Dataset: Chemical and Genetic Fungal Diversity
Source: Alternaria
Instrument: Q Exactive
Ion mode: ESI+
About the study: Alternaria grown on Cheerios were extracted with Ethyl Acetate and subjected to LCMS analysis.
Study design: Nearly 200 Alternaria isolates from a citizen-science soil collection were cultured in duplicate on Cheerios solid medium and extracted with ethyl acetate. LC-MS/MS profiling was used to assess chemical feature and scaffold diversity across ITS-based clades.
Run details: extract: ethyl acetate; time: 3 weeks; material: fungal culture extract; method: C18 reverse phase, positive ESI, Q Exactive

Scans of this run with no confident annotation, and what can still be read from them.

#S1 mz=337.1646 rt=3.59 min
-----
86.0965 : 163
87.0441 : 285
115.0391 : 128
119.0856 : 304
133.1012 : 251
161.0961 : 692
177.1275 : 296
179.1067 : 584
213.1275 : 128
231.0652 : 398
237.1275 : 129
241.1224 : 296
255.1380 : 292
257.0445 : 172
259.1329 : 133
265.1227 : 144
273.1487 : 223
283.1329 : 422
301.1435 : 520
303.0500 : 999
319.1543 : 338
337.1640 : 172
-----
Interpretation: Mass differences fit H2O to 319.1543, 2 H2O to 301.1435, 3 H2O to 283.1329, CH2O2 + H2O to 273.1487. Low-mass fragments fit 133.1012 C10H13+, 119.0856 C9H11+, 87.0441 C4H7O2+. No formula scored well. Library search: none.

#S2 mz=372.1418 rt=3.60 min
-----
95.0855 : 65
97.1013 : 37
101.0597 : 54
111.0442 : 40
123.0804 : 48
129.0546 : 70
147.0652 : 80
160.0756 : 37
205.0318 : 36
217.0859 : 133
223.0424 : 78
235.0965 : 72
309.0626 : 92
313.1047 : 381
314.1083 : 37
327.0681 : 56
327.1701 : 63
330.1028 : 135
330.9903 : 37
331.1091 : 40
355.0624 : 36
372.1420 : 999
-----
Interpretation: Fragments: 313.1047 C16H18NaO5+, 235.0965 C13H15O4+, 217.0859 C13H13O3+, 147.0652 C6H11O4+, 129.0546 C6H9O3+, 95.0855 C7H11+. Ion C18H23NNaO6+, likely [M+Na]+ of C18H23NO6; structure open. Confidence 0.75.

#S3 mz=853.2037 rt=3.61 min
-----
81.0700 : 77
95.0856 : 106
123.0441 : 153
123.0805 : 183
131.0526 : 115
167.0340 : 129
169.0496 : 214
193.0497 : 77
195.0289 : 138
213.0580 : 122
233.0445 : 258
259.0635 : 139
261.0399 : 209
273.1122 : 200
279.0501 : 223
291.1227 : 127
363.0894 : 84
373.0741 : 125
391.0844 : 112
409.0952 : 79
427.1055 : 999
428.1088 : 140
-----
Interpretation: Fragments: 427.1055 C19H23O9S+, 273.1122 C16H17O4+, 169.0496 C8H9O4+. Ion formula probably C38H45O18S2+. Confidence 0.60.

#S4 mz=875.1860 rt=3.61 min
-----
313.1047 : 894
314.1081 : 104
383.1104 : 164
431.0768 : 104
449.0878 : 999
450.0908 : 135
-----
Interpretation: Ion formula probably C38H44NaO18S2+. Confidence 0.66.

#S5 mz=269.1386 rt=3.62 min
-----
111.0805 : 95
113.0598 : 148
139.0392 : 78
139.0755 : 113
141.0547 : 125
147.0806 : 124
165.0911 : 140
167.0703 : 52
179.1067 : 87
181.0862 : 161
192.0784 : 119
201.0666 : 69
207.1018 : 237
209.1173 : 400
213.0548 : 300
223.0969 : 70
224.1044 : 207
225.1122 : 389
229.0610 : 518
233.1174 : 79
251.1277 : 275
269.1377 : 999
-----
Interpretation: Mass differences fit H2O to 251.1277, 2 H2O to 233.1174, C2H6O to 223.0969, C2H4O2 to 209.1173. Main product ions: 251.1277 C14H19O4+, 225.1122 C12H17O4+, 209.1173 C12H17O3+, 207.1018 C12H15O3+, 181.0862 C10H13O3+, 113.0598 C6H9O2+. Ion C14H21O5+, likely [M+H]+ of C14H20O5; structure open. Confidence 0.96.
Chance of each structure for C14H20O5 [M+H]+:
COc1cc(C(C)=CC(C)(O)C(C)O)oc(=O)c1C (0.19)
something else (0.81)

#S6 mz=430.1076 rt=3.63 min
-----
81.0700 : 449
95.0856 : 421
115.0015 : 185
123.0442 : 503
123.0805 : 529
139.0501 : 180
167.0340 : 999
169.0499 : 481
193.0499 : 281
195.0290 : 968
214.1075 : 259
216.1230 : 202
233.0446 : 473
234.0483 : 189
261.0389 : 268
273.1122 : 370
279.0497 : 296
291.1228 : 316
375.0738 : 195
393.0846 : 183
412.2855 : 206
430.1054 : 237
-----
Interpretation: Low-mass fragments fit 169.0499 C8H9O4+, 123.0805 C8H11O+, 123.0442 C7H7O2+. Tentative formulas, best first: C20H20N3O6S+ (score 0.10, explains 85%). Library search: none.

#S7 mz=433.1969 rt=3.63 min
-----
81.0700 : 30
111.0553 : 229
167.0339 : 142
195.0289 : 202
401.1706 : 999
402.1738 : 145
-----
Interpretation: Mass differences fit CH4O to 401.1706. Peaks explained: 401.1706 C21H25N2O6+, 195.0289 C9H7O5+, 167.0339 C8H7O4+, 111.0553 C5H7N2O+. Ion C22H29N2O7+, likely [M+H]+ of C22H28N2O7; structure open. Confidence 0.86.

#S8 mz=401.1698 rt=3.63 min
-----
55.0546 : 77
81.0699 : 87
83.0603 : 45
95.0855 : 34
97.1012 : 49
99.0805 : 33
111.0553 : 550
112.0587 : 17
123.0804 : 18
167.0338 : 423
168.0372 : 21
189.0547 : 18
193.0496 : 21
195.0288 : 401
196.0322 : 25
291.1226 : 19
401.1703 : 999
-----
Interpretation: Ion formula probably C21H25N2O6+. This scan alone may not settle the call. Confidence 0.81.

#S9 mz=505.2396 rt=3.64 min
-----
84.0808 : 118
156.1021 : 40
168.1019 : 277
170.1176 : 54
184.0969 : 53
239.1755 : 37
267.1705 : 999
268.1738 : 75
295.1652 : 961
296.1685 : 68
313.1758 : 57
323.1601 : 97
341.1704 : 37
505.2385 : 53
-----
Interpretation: Tentative formulas, best first: C22H37N2O11+ (score 0.85, explains 91%). The first would be C22H36N2O11 as [M+H]+. Assuming C22H37N2O11+: assigned ions: 295.1652 C15H23N2O4+, 267.1705 C14H23N2O3+. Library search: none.

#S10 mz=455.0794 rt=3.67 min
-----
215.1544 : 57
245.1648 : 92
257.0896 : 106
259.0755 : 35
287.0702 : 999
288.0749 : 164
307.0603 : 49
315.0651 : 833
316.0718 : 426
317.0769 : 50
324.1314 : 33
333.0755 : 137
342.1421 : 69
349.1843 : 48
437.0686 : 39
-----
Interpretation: Tentative formulas, best first: C15H23N2O10S2+ (score 0.11, explains 94%). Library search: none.

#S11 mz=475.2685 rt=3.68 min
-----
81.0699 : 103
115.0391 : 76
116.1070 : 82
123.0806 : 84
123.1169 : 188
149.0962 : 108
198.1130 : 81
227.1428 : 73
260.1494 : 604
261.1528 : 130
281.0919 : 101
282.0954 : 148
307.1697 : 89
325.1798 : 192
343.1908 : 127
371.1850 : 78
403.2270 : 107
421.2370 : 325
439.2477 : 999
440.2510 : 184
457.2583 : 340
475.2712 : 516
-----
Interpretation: Mass differences fit H2O to 457.2583, 2 H2O to 439.2477, 3 H2O to 421.2370. Main product ions: 457.2583 C27H37O6+, 439.2477 C27H35O5+, 421.2370 C27H33O4+, 325.1798 C21H25O3+. Ion formula probably C27H39O7+. Confidence 0.89.

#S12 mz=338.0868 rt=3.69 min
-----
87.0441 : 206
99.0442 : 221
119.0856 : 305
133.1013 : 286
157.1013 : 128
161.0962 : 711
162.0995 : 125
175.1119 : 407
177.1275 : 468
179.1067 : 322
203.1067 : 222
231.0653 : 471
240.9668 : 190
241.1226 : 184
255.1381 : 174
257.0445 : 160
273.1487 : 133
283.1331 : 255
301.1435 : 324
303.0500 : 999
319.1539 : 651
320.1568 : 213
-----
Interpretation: Mass differences fit H2O + NH3 to 303.0500. Peaks explained: 303.0500 C15H11O7+, 231.0653 C13H11O4+, 161.0962 C11H13O+. [M+NH4]+ of C15H12O8; a weak lead is alternarian acid, COc1cc(O)c(C(=O)O)c(-c2c(C)cc(C(=O)O)oc2=O)c1 or something close to it. Confidence 0.51.
Chance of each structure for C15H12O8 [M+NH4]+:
alternarian acid, COc1cc(O)c(C(=O)O)c(-c2c(C)cc(C(=O)O)oc2=O)c1 (0.18)
COc1cc(O)cc(-c2c(C)cc(C(=O)O)oc2=O)c1C(=O)O (0.06)
COc1cc(O)c(C(=O)O)c(-c2c(C)cc(=O)oc2C(=O)O)c1 (0.04)
something else (0.72)

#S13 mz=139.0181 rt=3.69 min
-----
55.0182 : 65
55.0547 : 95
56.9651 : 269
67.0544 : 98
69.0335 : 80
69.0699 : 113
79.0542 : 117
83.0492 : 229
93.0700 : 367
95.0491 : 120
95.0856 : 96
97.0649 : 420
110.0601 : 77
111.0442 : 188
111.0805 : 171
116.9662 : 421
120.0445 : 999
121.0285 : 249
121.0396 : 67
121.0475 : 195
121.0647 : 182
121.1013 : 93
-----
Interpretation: Low-mass fragments fit 55.0547 C4H7+. No formula scored well. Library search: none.

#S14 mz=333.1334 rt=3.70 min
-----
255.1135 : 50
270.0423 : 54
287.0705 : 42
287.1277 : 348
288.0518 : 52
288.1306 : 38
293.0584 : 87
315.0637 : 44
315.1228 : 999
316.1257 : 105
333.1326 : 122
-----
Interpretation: Mass differences fit H2O to 315.1228, CH2O2 to 287.1277. Ion formula probably C18H21O6+. Another ion of the same compound would help confirm this. Confidence 0.84.

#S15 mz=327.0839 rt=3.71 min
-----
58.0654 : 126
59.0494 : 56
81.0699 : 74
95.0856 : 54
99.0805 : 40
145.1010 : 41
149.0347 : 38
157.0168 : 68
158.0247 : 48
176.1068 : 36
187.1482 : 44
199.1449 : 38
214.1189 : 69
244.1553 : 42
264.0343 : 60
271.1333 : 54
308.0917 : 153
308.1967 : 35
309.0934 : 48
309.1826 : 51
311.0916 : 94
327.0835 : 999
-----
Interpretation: Low-mass fragments fit 81.0699 C6H9+, 59.0494 C3H7O+, 58.0654 C3H8N+. No formula scored well. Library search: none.

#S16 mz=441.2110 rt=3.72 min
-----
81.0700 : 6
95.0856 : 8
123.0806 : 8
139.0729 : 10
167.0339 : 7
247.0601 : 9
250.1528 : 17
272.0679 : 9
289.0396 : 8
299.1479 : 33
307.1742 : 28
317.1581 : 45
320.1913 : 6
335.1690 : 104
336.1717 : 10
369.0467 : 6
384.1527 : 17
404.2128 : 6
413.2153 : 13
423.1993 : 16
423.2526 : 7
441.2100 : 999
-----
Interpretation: Mass differences fit CO to 413.2153. Fragments: 335.1690 C14H24N4NaO4+, 317.1581 C14H22N4NaO3+, 307.1742 C13H24N4NaO3+, 299.1479 C14H20N4NaO2+. Ion C21H30N4NaO5+, likely [M+Na]+ of C21H30N4O5; structure open. Likely class: Carboxylic acids and derivatives. Confidence 0.77.

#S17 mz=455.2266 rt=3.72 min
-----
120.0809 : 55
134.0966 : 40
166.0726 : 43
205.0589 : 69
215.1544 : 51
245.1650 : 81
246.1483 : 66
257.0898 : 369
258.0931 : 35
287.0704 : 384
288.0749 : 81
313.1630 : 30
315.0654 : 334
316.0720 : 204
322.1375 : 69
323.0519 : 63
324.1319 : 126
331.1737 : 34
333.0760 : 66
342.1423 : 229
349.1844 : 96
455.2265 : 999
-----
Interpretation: Low-mass fragments fit 166.0726 C6H8N5O+, 134.0966 C9H12N+, 120.0809 C8H10N+. No formula scored well. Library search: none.

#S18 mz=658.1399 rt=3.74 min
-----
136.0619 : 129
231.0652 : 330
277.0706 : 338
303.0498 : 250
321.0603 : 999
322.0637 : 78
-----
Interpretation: Ion formula probably C30H28NO16+. Another ion of the same compound would help confirm this. Confidence 0.77.

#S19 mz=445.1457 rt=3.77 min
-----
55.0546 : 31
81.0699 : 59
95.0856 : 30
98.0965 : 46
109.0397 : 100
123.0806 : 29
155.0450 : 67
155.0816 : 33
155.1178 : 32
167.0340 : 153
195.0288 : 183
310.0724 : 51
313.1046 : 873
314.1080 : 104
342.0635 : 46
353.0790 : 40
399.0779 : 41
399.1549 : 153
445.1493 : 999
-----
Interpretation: Mass differences fit C5H8O4 to 313.1046. Low-mass fragments fit 155.0450 C6H7N2O3+, 109.0397 C5H5N2O+, 81.0699 C6H9+. No formula scored well. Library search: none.

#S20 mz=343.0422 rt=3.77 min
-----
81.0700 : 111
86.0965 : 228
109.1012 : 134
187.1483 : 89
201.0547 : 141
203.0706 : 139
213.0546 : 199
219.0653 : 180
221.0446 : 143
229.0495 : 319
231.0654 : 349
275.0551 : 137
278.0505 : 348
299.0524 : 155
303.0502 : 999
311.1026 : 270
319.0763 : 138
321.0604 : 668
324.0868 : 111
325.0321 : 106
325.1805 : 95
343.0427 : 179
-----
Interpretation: Mass differences fit H2O to 325.0321, CO2 to 299.0524. Low-mass fragments fit 109.1012 C8H13+, 86.0965 C5H12N+, 81.0700 C6H9+. No formula scored well. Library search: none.

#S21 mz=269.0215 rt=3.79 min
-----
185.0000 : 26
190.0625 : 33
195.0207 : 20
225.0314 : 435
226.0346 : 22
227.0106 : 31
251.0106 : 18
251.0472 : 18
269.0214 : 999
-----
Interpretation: Likely metal adduct ion. Confidence 0.59.

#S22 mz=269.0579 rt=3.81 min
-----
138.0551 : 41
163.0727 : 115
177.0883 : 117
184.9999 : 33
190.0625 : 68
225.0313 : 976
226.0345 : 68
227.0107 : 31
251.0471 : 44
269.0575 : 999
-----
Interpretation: Fragment formulas: 251.0471 C13H12ClO3+, 225.0313 C11H10ClO3+. Ion formula probably C13H14ClO4+. Confidence 0.67.
Chance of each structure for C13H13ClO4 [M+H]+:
Cc1cc(O)c2c(=O)cc(CC(C)O)oc2c1Cl (0.18)
Cc1cc(O)c(Cl)c2oc(CC(C)O)cc(=O)c12 (in silico) (0.04)
Cc1c(Cl)c(O)cc2oc(CC(C)O)cc(=O)c12 (in silico) (0.03)
something else (0.75)
